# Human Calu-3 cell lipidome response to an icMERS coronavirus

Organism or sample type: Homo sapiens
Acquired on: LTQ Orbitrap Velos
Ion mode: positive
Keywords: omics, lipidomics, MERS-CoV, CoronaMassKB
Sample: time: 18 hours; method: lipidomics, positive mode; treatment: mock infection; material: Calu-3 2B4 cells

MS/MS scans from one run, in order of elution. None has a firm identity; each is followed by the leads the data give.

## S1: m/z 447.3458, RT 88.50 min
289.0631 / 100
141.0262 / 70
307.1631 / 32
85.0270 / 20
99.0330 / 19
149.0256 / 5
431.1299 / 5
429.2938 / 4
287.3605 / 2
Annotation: Ion formula probably C28H47O4+. This scan alone may not settle the call. Much of the strong signal is not assigned to this ion.

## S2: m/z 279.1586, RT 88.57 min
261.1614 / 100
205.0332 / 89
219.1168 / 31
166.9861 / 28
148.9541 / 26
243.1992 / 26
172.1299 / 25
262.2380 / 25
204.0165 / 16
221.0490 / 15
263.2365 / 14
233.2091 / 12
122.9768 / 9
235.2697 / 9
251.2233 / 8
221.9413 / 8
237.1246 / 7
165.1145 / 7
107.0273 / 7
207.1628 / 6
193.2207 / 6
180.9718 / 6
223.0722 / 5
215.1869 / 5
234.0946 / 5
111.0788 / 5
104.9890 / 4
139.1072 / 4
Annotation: Ion formula C16H23O4+; adduct and structure open. This scan alone may not settle the call. Much of the strong signal is not assigned to this ion.

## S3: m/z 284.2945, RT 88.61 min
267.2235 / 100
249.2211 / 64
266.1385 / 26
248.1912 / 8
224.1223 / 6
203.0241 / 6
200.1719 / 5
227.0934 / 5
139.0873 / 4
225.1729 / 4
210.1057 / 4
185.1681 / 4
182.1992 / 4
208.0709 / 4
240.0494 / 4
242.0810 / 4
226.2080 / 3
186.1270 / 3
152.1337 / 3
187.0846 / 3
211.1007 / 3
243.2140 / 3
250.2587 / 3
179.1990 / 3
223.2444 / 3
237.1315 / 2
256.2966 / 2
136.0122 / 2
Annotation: Ion formula probably C18H38NO+.

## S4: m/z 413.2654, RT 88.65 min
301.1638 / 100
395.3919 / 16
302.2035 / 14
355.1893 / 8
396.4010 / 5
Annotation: Ion formula probably C24H38NaO4+.

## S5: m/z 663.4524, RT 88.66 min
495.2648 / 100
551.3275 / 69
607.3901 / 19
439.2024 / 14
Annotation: Tentatively Tris(2,4-di-tert-butylphenyl)phosphate, CC(C)(C)c1ccc(OP(=O)(Oc2ccc(C(C)(C)C)cc2C(C)(C)C)Oc2ccc(C(C)(C)C)cc2C(C)(C)C)c(C(C)(C)C)c1 (C42H63O4P, [M+H]+). Class: Organic phosphoric acids and derivatives. (p = 0.54).
Possible structures for C42H63O4P [M+H]+ (probability): Tris(2,4-di-tert-butylphenyl)phosphate, CC(C)(C)c1ccc(OP(=O)(Oc2ccc(C(C)(C)C)cc2C(C)(C)C)Oc2ccc(C(C)(C)C)cc2C(C)(C)C)c(C(C)(C)C)c1 54%; tris(3,5-ditert-butylphenyl) phosphate, CC(C)(C)c1cc(OP(=O)(Oc2cc(C(C)(C)C)cc(C(C)(C)C)c2)Oc2cc(C(C)(C)C)cc(C(C)(C)C)c2)cc(C(C)(C)C)c1 4%; not listed 42%
Peak assignments: 439.2024: C26H32O4P+; 495.2648: C30H40O4P+; 551.3275: C34H48O4P+; 607.3901: C38H56O4P+ (C4H8 lost)

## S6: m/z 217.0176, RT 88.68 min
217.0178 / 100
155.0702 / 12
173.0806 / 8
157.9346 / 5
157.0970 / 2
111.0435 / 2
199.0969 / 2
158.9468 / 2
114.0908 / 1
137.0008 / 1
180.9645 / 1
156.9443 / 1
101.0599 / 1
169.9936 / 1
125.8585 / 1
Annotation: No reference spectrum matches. No formula scored well.

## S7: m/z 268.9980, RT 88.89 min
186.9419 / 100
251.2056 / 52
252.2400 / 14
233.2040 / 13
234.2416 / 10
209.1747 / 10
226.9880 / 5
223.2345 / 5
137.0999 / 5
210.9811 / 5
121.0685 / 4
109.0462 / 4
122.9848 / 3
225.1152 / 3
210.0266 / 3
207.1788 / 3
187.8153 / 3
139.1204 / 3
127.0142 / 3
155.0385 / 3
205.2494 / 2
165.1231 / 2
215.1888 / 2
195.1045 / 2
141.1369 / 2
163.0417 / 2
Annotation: Probably not a sample metabolite as such: salt cluster ion, C6H9O6Na4+. This scan alone may not settle the call. (p = 0.95)

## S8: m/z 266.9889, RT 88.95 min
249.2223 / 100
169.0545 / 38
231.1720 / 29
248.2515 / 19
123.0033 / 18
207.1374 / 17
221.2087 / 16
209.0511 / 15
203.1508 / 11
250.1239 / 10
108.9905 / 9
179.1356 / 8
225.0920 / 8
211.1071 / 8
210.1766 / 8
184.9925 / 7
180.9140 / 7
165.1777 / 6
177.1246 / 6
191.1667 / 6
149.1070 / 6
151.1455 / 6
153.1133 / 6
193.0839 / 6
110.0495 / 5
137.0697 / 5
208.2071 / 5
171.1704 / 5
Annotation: Likely inorganic or metal-containing ion. This scan alone may not settle the call. (p = 0.78)

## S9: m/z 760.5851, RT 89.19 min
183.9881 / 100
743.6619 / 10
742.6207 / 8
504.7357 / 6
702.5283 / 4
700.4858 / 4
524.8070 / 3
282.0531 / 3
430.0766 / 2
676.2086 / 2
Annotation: Ion formula probably C42H83NO8P+.

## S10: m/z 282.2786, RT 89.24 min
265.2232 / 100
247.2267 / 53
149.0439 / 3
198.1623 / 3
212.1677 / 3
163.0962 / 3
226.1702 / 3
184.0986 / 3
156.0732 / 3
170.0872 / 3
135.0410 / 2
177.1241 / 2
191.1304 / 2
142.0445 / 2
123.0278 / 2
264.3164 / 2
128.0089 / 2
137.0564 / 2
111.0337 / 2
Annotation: Ion formula probably C18H36NO+. Much of the strong signal is not assigned to this ion.

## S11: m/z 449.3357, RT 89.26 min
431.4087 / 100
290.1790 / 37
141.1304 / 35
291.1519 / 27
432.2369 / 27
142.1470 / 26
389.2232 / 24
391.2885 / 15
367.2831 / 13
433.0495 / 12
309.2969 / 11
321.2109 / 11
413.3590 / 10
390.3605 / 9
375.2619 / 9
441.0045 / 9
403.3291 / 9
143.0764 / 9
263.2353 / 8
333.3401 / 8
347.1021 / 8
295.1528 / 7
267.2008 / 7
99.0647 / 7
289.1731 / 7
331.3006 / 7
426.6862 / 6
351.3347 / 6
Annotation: Ion formula probably C26H45N2O4+. This scan alone may not settle the call.

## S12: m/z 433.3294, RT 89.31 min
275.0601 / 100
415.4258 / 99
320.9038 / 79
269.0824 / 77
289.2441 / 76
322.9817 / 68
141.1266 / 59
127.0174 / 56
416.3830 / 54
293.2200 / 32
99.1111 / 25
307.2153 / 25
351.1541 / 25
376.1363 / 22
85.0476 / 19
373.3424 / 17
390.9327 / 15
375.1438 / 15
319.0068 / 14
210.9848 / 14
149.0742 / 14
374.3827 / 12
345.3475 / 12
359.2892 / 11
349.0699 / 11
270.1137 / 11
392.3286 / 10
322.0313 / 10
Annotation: Ion formula probably C27H45O4+. Much of the strong signal is not assigned to this ion.

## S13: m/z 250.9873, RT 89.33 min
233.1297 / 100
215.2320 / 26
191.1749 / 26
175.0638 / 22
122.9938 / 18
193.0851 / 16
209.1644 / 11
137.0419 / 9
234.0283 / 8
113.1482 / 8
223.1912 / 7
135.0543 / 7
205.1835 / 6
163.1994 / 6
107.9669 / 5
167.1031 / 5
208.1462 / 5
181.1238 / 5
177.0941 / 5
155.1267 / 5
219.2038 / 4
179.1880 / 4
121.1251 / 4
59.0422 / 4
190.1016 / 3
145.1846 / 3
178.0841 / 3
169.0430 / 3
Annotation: Likely inorganic or metal-containing ion. This scan alone may not settle the call. (p = 0.78)

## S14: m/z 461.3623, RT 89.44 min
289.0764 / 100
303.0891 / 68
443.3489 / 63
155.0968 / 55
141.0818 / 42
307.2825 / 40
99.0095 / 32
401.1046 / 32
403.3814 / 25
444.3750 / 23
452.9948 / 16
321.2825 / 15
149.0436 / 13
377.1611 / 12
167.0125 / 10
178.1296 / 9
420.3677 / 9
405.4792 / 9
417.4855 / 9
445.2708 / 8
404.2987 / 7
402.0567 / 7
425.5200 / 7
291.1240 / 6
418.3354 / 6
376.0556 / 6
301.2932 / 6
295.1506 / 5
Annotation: Ion formula probably C29H49O4+. This scan alone may not settle the call. Much of the strong signal is not assigned to this ion.

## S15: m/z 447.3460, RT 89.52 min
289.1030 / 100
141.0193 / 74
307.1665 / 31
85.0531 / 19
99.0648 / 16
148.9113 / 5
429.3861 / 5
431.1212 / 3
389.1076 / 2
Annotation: Ion formula probably C28H47O4+. This scan alone may not settle the call. Much of the strong signal is not assigned to this ion.

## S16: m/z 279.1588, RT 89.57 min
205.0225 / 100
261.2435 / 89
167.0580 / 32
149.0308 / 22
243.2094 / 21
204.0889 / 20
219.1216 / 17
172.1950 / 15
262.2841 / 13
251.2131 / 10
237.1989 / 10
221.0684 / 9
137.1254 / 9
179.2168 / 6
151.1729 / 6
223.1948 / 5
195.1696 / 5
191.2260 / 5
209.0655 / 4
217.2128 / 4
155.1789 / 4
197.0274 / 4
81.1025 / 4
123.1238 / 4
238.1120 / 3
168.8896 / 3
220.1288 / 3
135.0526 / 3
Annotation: Ion formula probably C16H23O4+. This scan alone may not settle the call. Much of the strong signal is not assigned to this ion.

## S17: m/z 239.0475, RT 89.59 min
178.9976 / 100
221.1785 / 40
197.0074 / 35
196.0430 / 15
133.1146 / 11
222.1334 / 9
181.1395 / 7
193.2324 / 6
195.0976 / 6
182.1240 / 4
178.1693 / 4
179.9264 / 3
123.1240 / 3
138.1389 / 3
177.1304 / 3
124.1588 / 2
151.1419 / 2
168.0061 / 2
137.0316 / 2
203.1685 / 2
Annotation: Likely inorganic or metal-containing ion. This scan alone may not settle the call. (p = 0.78)

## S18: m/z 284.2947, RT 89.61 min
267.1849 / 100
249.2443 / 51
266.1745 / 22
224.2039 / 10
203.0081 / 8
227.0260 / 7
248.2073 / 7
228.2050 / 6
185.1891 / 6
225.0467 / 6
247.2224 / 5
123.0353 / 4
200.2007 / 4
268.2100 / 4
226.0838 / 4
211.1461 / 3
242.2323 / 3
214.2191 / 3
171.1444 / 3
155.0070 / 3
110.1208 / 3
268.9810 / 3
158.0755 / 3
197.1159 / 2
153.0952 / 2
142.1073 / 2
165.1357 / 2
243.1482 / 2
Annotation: Ion formula probably C18H38NO+.

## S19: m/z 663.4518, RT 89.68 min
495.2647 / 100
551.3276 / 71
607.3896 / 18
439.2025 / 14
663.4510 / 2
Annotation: Tentatively Tris(2,4-di-tert-butylphenyl)phosphate, CC(C)(C)c1ccc(OP(=O)(Oc2ccc(C(C)(C)C)cc2C(C)(C)C)Oc2ccc(C(C)(C)C)cc2C(C)(C)C)c(C(C)(C)C)c1 (C42H63O4P, [M+H]+). (p = 0.54).
Possible structures for C42H63O4P [M+H]+ (probability): Tris(2,4-di-tert-butylphenyl)phosphate, CC(C)(C)c1ccc(OP(=O)(Oc2ccc(C(C)(C)C)cc2C(C)(C)C)Oc2ccc(C(C)(C)C)cc2C(C)(C)C)c(C(C)(C)C)c1 54%; tris(3,5-ditert-butylphenyl) phosphate, CC(C)(C)c1cc(OP(=O)(Oc2cc(C(C)(C)C)cc(C(C)(C)C)c2)Oc2cc(C(C)(C)C)cc(C(C)(C)C)c2)cc(C(C)(C)C)c1 4%; not listed 42%
Peak assignments: 439.2025: C26H32O4P+; 495.2647: C30H40O4P+; 551.3276: C34H48O4P+; 607.3896: C38H56O4P+ (C4H8 lost); 663.4510: C42H64O4P+ precursor
